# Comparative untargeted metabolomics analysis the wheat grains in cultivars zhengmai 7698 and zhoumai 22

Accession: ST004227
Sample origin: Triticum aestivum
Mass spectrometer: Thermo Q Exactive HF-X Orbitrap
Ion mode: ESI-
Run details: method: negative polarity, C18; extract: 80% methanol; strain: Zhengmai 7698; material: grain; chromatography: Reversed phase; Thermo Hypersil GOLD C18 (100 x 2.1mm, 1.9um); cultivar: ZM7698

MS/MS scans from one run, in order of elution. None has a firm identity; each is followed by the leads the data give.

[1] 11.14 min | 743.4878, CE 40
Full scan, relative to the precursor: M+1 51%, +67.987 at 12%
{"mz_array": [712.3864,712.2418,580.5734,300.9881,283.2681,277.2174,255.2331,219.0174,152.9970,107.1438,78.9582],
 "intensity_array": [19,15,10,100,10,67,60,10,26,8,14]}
The ion is C40H72O10P-.

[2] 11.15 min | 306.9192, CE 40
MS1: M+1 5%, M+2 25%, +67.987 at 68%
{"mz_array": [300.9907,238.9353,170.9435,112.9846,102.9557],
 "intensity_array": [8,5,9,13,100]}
Reads as inorganic or metal-containing ion.

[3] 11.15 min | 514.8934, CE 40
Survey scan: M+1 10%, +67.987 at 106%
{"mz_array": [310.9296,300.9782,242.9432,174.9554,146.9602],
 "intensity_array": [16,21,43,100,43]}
Reads as inorganic or metal-containing ion. This scan alone may not settle the call.

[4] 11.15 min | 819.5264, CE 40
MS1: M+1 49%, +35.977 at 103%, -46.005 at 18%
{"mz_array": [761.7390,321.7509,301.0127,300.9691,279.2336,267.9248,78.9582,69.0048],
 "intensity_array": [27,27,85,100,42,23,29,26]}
Tentative composition C46H75O12-. Much of the strong signal is not assigned to this ion.

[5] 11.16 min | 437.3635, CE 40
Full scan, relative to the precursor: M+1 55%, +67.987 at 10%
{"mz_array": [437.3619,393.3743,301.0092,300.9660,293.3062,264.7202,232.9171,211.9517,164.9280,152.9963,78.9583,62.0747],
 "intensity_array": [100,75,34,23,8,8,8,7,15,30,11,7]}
Tentative composition C27H49O4-.

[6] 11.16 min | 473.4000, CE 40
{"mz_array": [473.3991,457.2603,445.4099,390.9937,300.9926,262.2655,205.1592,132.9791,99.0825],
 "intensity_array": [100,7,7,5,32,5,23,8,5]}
Tentative composition C31H53O3-. This scan alone may not settle the call. The spectrum may be mixed.

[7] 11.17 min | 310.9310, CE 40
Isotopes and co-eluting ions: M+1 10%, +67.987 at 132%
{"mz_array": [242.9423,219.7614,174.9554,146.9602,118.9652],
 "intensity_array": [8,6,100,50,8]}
Reads as inorganic or metal-containing ion.

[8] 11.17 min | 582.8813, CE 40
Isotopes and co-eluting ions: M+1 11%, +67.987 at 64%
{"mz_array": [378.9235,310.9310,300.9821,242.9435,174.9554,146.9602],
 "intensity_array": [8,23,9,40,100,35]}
Reads as inorganic or metal-containing ion.
